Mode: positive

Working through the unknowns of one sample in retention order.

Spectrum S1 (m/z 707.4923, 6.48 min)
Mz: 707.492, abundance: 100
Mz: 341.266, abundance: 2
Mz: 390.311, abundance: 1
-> Ion formula probably C46H69NaO2P+. A better scan would help confirm this.

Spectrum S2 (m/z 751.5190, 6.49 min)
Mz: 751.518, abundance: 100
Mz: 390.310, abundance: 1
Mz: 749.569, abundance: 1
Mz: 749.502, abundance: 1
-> Ion formula probably C43H77O6P2+. A better scan would help confirm this.

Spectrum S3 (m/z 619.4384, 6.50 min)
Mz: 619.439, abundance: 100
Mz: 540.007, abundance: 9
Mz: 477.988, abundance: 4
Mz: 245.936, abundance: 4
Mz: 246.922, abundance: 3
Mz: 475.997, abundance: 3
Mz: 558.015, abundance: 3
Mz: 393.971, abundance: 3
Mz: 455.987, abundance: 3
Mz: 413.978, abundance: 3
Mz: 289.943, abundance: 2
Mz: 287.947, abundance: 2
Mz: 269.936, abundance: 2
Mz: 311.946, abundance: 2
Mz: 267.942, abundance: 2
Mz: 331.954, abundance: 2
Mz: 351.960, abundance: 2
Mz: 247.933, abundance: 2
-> Ion formula probably C31H64NaO10+. Another ion of the same compound would help confirm this.

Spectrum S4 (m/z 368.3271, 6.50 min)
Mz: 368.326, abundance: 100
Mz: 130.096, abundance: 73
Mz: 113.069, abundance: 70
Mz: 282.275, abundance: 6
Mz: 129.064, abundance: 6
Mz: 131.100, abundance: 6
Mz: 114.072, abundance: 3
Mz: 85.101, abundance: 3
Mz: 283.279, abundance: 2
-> Ion formula probably C21H42N3O2+. Another ion of the same compound would help confirm this.

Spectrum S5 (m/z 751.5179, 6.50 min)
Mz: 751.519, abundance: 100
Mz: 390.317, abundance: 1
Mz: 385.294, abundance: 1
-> Ion formula probably C43H77O6P2+. A better scan would help confirm this. Estimated probability 0.70.

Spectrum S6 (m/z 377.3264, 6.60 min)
Mz: 195.122, abundance: 100, label: C8H19O5+
Mz: 89.059, abundance: 42
Mz: 377.325, abundance: 19, label: precursor
Mz: 85.100, abundance: 13, label: C6H13+
Mz: 133.086, abundance: 10
Mz: 183.206, abundance: 8
Mz: 107.070, abundance: 8, label: C4H11O3+
Mz: 196.141, abundance: 8
Mz: 151.095, abundance: 7
Mz: 177.110, abundance: 7
Mz: 99.122, abundance: 6
Mz: 113.132, abundance: 5, label: C8H17+
Mz: 127.142, abundance: 5
Mz: 134.091, abundance: 5
Mz: 195.075, abundance: 4
Mz: 125.081, abundance: 3
Mz: 280.716, abundance: 3
Mz: 205.004, abundance: 3
-> C21H45O5+; most likely C21H44O5 as [M+H]+. No structure assigned. A better scan would help confirm this. Estimated probability 0.76.
Ranked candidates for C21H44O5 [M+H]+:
28% 2-[2-[2-(2-tridecoxyethoxy)ethoxy]ethoxy]ethanol, CCCCCCCCCCCCCOCCOCCOCCOCCO
3% 1-[2-[2-[2-(2-pentoxyethoxy)ethoxy]ethoxy]ethoxy]octane, CCCCCCCCOCCOCCOCCOCCOCCCCC
3% 1-[2-[2-[2-(2-hexoxyethoxy)ethoxy]ethoxy]ethoxy]heptane, CCCCCCCOCCOCCOCCOCCOCCCCCC
66% not listed

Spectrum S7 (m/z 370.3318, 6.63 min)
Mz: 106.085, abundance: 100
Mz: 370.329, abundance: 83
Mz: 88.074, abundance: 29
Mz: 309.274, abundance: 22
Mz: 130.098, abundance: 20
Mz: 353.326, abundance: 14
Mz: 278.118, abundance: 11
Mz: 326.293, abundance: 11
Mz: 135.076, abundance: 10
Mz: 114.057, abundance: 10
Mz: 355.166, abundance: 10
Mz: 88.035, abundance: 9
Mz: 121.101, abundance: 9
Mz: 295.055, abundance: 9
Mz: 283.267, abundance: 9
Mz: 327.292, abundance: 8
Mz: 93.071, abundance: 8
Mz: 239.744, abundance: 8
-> Ion formula probably C22H44NO3+.

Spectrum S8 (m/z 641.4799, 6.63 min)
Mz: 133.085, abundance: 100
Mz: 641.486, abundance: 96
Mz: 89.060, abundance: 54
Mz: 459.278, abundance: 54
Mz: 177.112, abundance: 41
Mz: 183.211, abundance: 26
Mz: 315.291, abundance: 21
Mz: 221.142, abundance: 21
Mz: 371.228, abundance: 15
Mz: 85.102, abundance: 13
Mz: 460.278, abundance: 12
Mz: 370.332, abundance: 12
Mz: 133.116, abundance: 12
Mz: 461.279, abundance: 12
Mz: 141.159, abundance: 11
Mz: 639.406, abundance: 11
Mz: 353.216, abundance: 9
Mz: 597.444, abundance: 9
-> Ion formula probably C33H69O11+. A better scan would help confirm this.

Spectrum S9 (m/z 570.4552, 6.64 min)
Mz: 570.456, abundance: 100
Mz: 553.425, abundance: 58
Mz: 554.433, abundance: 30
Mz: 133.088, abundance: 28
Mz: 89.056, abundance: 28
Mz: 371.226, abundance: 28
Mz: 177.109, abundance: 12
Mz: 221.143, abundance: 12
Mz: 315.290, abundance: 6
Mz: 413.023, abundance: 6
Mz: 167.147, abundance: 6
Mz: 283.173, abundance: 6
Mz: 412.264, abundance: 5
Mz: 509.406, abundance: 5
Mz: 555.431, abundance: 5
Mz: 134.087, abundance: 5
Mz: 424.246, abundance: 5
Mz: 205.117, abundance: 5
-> The ion is C29H64NO9+. A better scan would help confirm this.

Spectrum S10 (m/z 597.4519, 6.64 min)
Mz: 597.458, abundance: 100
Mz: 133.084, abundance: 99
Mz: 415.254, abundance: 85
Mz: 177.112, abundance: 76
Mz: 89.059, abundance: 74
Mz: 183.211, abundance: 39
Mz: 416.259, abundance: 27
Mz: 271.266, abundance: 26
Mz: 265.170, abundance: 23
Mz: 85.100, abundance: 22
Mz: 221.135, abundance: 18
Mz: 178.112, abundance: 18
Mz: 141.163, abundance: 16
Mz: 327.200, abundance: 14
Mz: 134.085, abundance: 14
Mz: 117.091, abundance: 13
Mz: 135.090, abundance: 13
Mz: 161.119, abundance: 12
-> Small ions: 141.163 C10H21+, 117.091 C6H13O2+. No formula scored well. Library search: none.

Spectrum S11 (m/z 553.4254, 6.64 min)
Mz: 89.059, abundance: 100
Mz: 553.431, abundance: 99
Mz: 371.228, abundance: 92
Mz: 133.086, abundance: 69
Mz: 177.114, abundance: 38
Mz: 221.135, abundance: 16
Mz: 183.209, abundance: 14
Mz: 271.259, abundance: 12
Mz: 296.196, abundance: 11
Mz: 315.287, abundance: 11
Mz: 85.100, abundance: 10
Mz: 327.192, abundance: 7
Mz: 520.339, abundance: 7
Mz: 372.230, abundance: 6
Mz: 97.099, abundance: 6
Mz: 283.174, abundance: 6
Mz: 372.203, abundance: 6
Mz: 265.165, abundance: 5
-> Small ions: 133.086 C6H13O3+, 85.100 C6H13+. No formula scored well. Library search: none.

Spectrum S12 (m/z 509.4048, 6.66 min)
Mz: 133.085, abundance: 100
Mz: 89.059, abundance: 94
Mz: 327.201, abundance: 84, label: C14H31O8+
Mz: 509.403, abundance: 73, label: precursor
Mz: 177.110, abundance: 60
Mz: 328.208, abundance: 16
Mz: 113.130, abundance: 12
Mz: 271.255, abundance: 12
Mz: 85.102, abundance: 11
Mz: 239.150, abundance: 10
Mz: 99.120, abundance: 10
Mz: 195.121, abundance: 10
Mz: 97.101, abundance: 9, label: C7H13+
Mz: 315.274, abundance: 9
Mz: 183.211, abundance: 8, label: C13H27+
Mz: 421.360, abundance: 7
Mz: 141.064, abundance: 6
Mz: 221.135, abundance: 6
-> C27H57O8+; most likely C27H56O8 as [M+H]+. No structure assigned. A better scan would help confirm this. Estimated probability 0.77.
Ranked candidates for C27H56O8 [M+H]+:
30% CCCCCCCCCCCCCOCCOCCOCCOCCOCCOCCOCCO
3% CCCCCCCC(CCCCC)OCCOCCOCCOCCOCCOCCOCCO
67% not listed

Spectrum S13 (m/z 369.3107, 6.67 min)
Mz: 131.081, abundance: 100, label: C5H11N2O2+
Mz: 369.311, abundance: 89, label: precursor
Mz: 114.054, abundance: 27
Mz: 132.083, abundance: 4
Mz: 106.087, abundance: 3
Mz: 113.067, abundance: 3
-> The ion is C21H41N2O3+. A better scan would help confirm this. Estimated probability 0.90.
Ranked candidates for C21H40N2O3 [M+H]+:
15% N-[3-(oxaldehydoylamino)propyl]hexadecanamide, CCCCCCCCCCCCCCCC(=O)NCCCNC(=O)C=O
85% not listed

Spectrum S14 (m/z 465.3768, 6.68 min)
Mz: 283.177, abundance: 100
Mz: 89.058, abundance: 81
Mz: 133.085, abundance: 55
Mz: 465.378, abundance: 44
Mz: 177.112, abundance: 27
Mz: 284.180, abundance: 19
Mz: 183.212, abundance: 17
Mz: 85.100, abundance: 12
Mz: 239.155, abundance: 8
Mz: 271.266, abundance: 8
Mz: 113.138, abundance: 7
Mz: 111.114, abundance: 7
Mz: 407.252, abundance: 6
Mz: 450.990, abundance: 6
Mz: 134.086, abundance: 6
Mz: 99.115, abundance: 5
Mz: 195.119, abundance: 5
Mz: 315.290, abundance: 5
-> Ion formula probably C25H53O7+. A better scan would help confirm this.

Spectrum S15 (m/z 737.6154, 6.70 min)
Mz: 369.312, abundance: 100, label: C21H41N2O3+
Mz: 131.081, abundance: 46, label: C5H11N2O2+
Mz: 370.314, abundance: 21
Mz: 114.055, abundance: 12, label: C5H8NO2+
Mz: 735.485, abundance: 10
Mz: 113.069, abundance: 3
Mz: 132.086, abundance: 3
Mz: 371.315, abundance: 3
-> Ion formula probably C42H81N4O6+. Estimated probability 0.87.
